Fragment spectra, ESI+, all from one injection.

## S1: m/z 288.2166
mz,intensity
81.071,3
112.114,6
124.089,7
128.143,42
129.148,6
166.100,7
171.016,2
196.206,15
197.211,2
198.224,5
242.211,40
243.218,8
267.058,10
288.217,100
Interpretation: Best ion formula, uncertain: C15H30NO4+. RT 457 s.
Peak formulas, by exact mass: 128.143 = C8H18N+ loss of C7H12O4; 196.206 = C13H26N+ loss of C2H4O4; 242.211 = C14H28NO2+ loss of CH2O2; 288.217 = C15H30NO4+ (precursor)

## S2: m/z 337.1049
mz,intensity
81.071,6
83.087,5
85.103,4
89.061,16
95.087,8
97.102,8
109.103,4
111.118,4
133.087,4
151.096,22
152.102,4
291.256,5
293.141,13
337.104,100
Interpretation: By mass alone: 111.118 C8H15+, 97.102 C7H13+, 95.087 C7H11+, 81.071 C6H9+. No confident formula. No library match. RT 402 s.

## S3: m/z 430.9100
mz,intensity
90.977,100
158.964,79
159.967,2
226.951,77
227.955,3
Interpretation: Reads as inorganic or metal-containing ion. RT 462 s.

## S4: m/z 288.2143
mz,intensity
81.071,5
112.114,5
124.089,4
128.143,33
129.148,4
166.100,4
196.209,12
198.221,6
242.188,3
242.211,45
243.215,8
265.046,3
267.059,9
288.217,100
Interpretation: Best ion formula, uncertain: C15H30NO4+. RT 420 s.
Peak formulas, by exact mass: 128.143 = C8H18N+ loss of C7H12O4; 198.221 = C13H28N+ loss of C2H2O4; 242.211 = C14H28NO2+ loss of CH2O2; 288.217 = C15H30NO4+ (precursor)

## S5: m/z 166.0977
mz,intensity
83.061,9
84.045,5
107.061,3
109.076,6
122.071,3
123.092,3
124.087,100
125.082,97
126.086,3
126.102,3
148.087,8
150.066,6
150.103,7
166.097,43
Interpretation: Likely formula C8H11N3O ([M+H]+, ion C8H12N3O+). RT 459 s.
Ranked candidates for C8H11N3O [M+H]+: N-(2,5-dimethylpyrimidin-4-yl)acetamide, CC(=O)Nc1nc(C)ncc1C (in silico) 0.09; CC(=O)Nc1cnc(C)nc1C (in silico) 0.04; CC(=O)Nc1nc(C)cnc1C (in silico) 0.04; something else 0.83
Peak formulas, by exact mass: 83.061 = C4H7N2+ loss of C4H5NO; 84.045 = C4H6NO+ loss of C4H6N2; 109.076 = C6H9N2+ loss of C2H3NO; 124.087 = C6H10N3+ loss of C2H2O; 148.087 = C8H10N3+ loss of H2O; 150.066 = C7H8N3O+ loss of CH4; 166.097 = C8H12N3O+ (precursor)

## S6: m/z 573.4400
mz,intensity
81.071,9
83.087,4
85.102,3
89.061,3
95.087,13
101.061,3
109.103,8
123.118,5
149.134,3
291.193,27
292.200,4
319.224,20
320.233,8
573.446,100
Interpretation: By mass alone: 123.118 C9H15+, 89.061 C4H9O2+, 85.102 C6H13+. No confident formula. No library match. RT 391 s.

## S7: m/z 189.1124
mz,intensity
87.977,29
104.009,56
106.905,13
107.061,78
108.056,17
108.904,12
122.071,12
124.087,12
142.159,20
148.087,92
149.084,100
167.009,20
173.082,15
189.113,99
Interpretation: Best ion formula, uncertain: C10H13N4+. RT 453 s.

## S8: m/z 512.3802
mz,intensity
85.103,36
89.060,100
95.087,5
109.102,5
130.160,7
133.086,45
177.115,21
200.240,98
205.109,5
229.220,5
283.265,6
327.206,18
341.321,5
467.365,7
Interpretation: By mass alone: 130.160 C8H20N+, 109.102 C8H13+, 89.060 C4H9O2+. Possible markers: 89.060 (polyethylene glycol unit). No confident formula. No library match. RT 401 s.

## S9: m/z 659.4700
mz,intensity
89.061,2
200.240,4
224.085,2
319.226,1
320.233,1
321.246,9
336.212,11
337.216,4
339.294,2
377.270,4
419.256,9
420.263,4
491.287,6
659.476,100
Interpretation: No confident formula. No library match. RT 421 s.

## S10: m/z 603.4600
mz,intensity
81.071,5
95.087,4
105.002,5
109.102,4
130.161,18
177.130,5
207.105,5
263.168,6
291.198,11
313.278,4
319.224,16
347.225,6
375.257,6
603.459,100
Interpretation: By mass alone: 109.102 C8H13+. No confident formula. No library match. RT 392 s.

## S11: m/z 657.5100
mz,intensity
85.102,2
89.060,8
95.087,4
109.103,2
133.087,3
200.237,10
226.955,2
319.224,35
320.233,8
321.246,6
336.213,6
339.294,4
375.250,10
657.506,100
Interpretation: By mass alone: 95.087 C7H11+, 89.060 C4H9O2+, 85.102 C6H13+. Possible markers: 89.060 (polyethylene glycol unit). No confident formula. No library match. RT 423 s.

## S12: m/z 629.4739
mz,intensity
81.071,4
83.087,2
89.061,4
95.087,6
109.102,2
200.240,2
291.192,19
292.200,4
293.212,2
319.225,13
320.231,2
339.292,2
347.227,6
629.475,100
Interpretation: By mass alone: 109.102 C8H13+, 89.061 C4H9O2+, 81.071 C6H9+. Possible markers: 89.061 (polyethylene glycol unit). No confident formula. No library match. RT 396 s.

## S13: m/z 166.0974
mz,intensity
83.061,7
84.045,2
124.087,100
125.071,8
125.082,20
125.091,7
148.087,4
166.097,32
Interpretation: Likely formula C8H11N3O ([M+H]+, ion C8H12N3O+). RT 419 s.
Ranked candidates for C8H11N3O [M+H]+: N-(2,5-dimethylpyrimidin-4-yl)acetamide, CC(=O)Nc1nc(C)ncc1C (in silico) 0.09; CC(=O)Nc1cnc(C)nc1C (in silico) 0.04; CC(=O)Nc1nc(C)cnc1C (in silico) 0.04; something else 0.83
Peak formulas, by exact mass: 83.061 = C4H7N2+ loss of C4H5NO; 124.087 = C6H10N3+ loss of C2H2O; 125.071 = C6H9N2O+ loss of C2H3N; 148.087 = C8H10N3+ loss of H2O; 166.097 = C8H12N3O+ (precursor)

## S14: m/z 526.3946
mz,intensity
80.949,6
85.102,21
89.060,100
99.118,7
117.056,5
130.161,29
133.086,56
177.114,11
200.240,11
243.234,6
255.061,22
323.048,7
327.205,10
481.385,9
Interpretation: Best ion formula, uncertain: C26H56NO9+. RT 435 s.
Ranked candidates: CCCCCCCCCCCC(=O)OCCOCCOCCOCCOCCOCCOCCO as [M+NH4]+ 0.23; CCCCCCCCOCCOCCOCCOCCOCCOCCOCCOCCOCCN as [M+H]+ 0.04; something else 0.73
Peak formulas, by exact mass: 85.102 = C6H13+; 89.060 = C4H9O2+; 99.118 = C7H15+; 117.056 = C5H9O3+; 177.114 = C11H15NO+•

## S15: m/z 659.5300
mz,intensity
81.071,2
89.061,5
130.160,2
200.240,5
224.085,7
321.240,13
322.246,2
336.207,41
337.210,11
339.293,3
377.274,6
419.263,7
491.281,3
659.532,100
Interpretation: By mass alone: 130.160 C8H20N+, 89.061 C4H9O2+. No confident formula. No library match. RT 418 s.

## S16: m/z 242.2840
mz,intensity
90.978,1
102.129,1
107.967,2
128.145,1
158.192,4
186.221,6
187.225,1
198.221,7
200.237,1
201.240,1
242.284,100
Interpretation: Best ion formula, uncertain: C16H36N+. The call may need more than this one scan. RT 432 s.
Ranked candidates for C16H36N [M]+: Tetrabutylammonium, CCCC[N+](CCCC)(CCCC)CCCC 0.12; something else 0.88
Peak formulas, by exact mass: 186.221 = C12H28N+ loss of C4H8; 198.221 = C13H28N+ loss of C3H8; 200.237 = C13H30N+ loss of C3H6; 242.284 = C16H36N+ (precursor)

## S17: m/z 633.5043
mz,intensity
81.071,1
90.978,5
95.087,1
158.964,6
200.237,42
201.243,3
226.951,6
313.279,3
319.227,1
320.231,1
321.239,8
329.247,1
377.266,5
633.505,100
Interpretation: Formula candidates: C34H69N2O8+ (score 0.11, explains 68%). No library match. RT 418 s.

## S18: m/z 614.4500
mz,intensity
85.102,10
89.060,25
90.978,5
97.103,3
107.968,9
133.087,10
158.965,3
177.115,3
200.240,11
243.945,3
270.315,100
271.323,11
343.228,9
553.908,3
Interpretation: By mass alone: 89.060 C4H9O2+, 85.102 C6H13+. Possible markers: 89.060 (polyethylene glycol unit). No confident formula. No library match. RT 421 s.

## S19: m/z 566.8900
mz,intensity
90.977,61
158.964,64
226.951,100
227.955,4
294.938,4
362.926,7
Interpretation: Reads as inorganic or metal-containing ion. RT 462 s.

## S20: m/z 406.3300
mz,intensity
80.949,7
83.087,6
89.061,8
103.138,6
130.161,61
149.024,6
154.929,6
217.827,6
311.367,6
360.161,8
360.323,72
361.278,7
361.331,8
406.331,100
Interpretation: Losses from the precursor: CH2O2 to 360.323. By mass alone: 89.061 C4H9O2+. No confident formula. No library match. RT 403 s.

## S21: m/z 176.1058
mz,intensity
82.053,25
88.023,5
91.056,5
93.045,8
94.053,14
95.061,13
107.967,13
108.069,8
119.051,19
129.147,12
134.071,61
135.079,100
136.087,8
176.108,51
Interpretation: Best ion formula, uncertain: C11H14NO+. A better scan would help confirm this. RT 452 s.

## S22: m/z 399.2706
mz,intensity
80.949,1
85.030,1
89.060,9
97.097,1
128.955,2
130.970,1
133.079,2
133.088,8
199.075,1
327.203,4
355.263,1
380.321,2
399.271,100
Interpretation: By mass alone: 89.060 C4H9O2+, 85.030 C4H5O2+. Possible markers: 89.060 (polyethylene glycol unit). No confident formula. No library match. RT 435 s.

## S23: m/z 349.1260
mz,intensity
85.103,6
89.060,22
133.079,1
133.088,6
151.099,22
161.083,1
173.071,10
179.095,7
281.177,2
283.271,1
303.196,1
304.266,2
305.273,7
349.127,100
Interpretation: By mass alone: 89.060 C4H9O2+. Possible markers: 89.060 (polyethylene glycol unit). No confident formula. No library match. RT 400 s.

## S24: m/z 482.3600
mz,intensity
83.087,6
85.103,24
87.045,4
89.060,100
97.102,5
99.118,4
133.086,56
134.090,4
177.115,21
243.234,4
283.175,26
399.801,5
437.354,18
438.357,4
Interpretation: By mass alone: 89.060 C4H9O2+, 83.087 C6H11+. Possible markers: 89.060 (polyethylene glycol unit). No confident formula. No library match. RT 404 s.

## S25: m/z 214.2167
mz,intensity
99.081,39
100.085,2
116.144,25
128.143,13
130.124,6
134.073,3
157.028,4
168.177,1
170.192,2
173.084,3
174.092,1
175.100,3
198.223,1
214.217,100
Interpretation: Best ion formula, uncertain: C13H28NO+. The call may need more than this one scan. RT 424 s.
Peak formulas, by exact mass: 99.081 = C6H11O+ loss of C7H17N; 116.144 = C7H18N+ loss of C6H10O; 128.143 = C8H18N+ loss of C5H10O; 214.217 = C13H28NO+ (precursor)

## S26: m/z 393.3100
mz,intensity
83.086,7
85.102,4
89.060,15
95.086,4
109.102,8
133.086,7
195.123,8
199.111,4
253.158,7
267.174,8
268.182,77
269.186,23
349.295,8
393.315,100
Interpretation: By mass alone: 109.102 C8H13+, 89.060 C4H9O2+, 85.102 C6H13+, 83.086 C6H11+. Possible markers: 89.060 (polyethylene glycol unit). No confident formula. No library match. RT 393 s.

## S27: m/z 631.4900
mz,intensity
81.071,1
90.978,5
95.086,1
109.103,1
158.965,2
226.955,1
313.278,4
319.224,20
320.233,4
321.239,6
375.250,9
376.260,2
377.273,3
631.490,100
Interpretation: Best ion formula, uncertain: C37H68NaO6+. RT 420 s.
Peak formulas, by exact mass: 95.086 = C7H11+; 319.224 = C18H32NaO3+; 321.239 = C18H34NaO3+; 375.250 = C21H36NaO4+; 631.490 = C37H68NaO6+ (precursor)

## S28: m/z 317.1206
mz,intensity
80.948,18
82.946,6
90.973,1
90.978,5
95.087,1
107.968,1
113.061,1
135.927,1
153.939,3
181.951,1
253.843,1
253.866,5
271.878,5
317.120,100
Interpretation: By mass alone: 113.061 C6H9O2+. No confident formula. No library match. RT 408 s.

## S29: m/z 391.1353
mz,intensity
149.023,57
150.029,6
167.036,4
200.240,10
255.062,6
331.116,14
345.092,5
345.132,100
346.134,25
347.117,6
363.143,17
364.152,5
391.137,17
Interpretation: Losses from the precursor: CO to 363.143, CH2O2 to 345.132, C2H4O2 to 331.116. No confident formula. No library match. RT 424 s.

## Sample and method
Species named by the depositors: Homo sapiens
Mass spectrometer: Q Exactive
Study design: Soil collected beneath the left hip of two human corpses in a forensic decomposition study was sampled at multiple time points after placement. The design follows soil metabolite changes over days of decomposition, including before and after rupture.
Preparation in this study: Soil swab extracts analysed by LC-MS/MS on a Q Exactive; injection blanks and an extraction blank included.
Sample metadata: health: post rupture; treatment: corpse decomposition; setting: pine forest; material: soil beneath corpse left hip; time: 14 days since placement
Study: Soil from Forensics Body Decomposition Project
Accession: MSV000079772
